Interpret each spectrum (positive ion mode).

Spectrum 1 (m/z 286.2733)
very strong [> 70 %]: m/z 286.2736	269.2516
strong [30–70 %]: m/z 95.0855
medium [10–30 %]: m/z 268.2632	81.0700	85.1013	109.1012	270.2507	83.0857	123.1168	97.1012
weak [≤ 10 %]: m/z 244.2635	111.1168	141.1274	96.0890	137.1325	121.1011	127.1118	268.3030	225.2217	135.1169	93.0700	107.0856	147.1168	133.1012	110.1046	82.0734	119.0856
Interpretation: Precursor loses H2O to 268.2632, C2H2O to 244.2635. Fragments: 268.2632 C17H34NO+, 95.0855 C7H11+, 85.1013 C6H13+, 81.0700 C6H9+. The ion is C17H36NO2+. Class: Organonitrogen compounds. Observed at 6.4 min.

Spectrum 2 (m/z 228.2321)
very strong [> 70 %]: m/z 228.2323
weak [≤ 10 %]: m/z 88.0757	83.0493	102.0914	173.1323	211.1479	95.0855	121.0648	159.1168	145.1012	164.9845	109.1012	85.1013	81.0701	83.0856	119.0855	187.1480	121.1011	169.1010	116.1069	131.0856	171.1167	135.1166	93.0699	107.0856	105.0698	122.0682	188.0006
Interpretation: Fragment formulas: 102.0914 C5H12NO+, 88.0757 C4H10NO+, 83.0493 C5H7O+. The ion is C14H30NO+. Observed at 6.4 min.

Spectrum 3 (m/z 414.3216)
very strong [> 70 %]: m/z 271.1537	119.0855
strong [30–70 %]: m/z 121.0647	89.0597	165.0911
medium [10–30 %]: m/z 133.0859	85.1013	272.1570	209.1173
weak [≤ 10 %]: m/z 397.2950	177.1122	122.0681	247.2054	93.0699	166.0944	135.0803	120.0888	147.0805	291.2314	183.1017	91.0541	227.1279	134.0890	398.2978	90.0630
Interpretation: Fragment formulas: 271.1537 C14H23O5+, 209.1173 C12H17O3+, 165.0911 C10H13O2+, 121.0647 C8H9O+, 119.0855 C9H11+, 85.1013 C6H13+. Tentatively nonoxynol 4, CCCCCCCCCc1ccc(OCCOCCOCCOCCO)cc1 or a related isomer (C23H40O5, [M+NH4]+). Observed at 6.4 min.
Chance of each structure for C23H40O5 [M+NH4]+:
nonoxynol 4, CCCCCCCCCc1ccc(OCCOCCOCCOCCO)cc1 8%
CCCCCCC(C)(C)c1ccc(OCCOCCOCCOCCO)cc1 5%
not listed 87%

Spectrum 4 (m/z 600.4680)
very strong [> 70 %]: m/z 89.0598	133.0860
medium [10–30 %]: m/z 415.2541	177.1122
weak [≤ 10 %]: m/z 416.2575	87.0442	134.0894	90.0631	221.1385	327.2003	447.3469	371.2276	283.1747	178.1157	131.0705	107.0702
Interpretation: Main product ions: 415.2541 C18H39O10+, 177.1122 C8H17O4+, 133.0860 C6H13O3+, 89.0598 C4H9O2+, 87.0442 C4H7O2+. Likely Polidocanol, CCCCCCCCCCCCOCCOCCOCCOCCOCCOCCOCCOCCOCCO or a close isomer (C30H62O10, [M+NH4]+). Observed at 6.4 min.
Chance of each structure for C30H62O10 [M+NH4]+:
Polidocanol, CCCCCCCCCCCCOCCOCCOCCOCCOCCOCCOCCOCCOCCO 72%
not listed 28%

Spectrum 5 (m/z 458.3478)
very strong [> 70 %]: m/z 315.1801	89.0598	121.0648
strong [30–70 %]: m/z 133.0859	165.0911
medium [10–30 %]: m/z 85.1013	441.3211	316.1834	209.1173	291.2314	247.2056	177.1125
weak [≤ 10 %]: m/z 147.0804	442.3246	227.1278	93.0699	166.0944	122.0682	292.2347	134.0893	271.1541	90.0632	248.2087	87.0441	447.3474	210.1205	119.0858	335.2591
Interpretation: Precursor loses NH3 to 441.3211. Fragments: 315.1801 C16H27O6+, 165.0911 C10H13O2+, 121.0648 C8H9O+, 85.1013 C6H13+. Tentatively CCCCCCCCCc1ccc(OCCOCCOCCOCCOCCO)cc1 or a related isomer (C25H44O6, [M+NH4]+). Class: Benzene and substituted derivatives. Observed at 6.4 min.
Chance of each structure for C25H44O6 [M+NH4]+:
CCCCCCC(C)(C)c1ccc(OCCOCCOCCOCCOCCO)cc1 28%
CCCCCCCCCc1ccc(OCCOCCOCCOCCOCCO)cc1 14%
not listed 58%

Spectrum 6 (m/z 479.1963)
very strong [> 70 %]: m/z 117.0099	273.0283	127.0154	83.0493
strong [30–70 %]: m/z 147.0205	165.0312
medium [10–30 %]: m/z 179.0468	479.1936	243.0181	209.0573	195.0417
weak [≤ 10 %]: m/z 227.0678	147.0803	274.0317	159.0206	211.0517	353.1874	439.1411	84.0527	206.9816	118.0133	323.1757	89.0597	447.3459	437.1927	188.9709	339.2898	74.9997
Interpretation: Ion C21H37O8P2+, likely [M+H]+ of C21H36O8P2; structure open. A better scan would help confirm this. Observed at 6.4 min.
Chance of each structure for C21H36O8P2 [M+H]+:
COP(=O)(OC)OCC1(CO)COP(Oc2ccc(C(C)(C)C)cc2C(C)(C)C)OC1 (in silico) 10%
not listed 90%

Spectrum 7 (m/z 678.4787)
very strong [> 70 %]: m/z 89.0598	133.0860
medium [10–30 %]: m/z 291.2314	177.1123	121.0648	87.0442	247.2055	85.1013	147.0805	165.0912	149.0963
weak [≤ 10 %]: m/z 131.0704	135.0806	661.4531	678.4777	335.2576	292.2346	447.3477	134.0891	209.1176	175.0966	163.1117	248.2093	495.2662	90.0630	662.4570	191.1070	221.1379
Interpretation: Fragment formulas: 291.2314 C19H31O2+, 133.0860 C6H13O3+, 89.0598 C4H9O2+. Tentatively CCCCCCCCCc1ccc(OCCOCCOCCOCCOCCOCCOCCOCCOCCOCCO)cc1 or a related isomer (C35H64O11, [M+NH4]+). Observed at 6.4 min.
Chance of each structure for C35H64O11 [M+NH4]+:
CCCCCCCCCc1ccc(OCCOCCOCCOCCOCCOCCOCCOCCOCCOCCO)cc1 18%
CCCCCCC(C)(C)c1ccc(OCCOCCOCCOCCOCCOCCOCCOCCOCCOCCO)cc1 14%
CC(C)CC(C)CC(C)c1ccc(OCCOCCOCCOCCOCCOCCOCCOCCOCCOCCO)cc1 6%
not listed 62%

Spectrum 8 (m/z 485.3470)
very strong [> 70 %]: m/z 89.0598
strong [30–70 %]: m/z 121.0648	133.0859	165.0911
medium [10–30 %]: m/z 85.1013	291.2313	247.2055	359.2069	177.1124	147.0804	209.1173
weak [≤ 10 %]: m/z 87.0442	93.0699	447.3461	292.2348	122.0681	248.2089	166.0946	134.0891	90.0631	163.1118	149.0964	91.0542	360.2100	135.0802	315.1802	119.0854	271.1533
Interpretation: Main product ions: 165.0911 C10H13O2+, 121.0648 C8H9O+, 85.1013 C6H13+. Tentatively CCCCCCCCCc1ccc(OCCOCCOCCOCCOCCOCCO)cc1 or a related isomer (C27H48O7, [M+H]+). Class: Benzene and substituted derivatives. Observed at 6.4 min.
Chance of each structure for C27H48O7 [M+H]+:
CCCCCCCCCc1ccc(OCCOCCOCCOCCOCCOCCO)cc1 12%
CCCCCCC(C)(C)c1ccc(OCCOCCOCCOCCOCCOCCO)cc1 12%
not listed 76%

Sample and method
The study covers: Homo sapiens, Propionibacterium acnes
Mass spectrometer: Q Exactive
Preparation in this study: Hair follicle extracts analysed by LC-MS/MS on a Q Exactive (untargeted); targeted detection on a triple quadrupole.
Data set: hair follicles propimycin detection
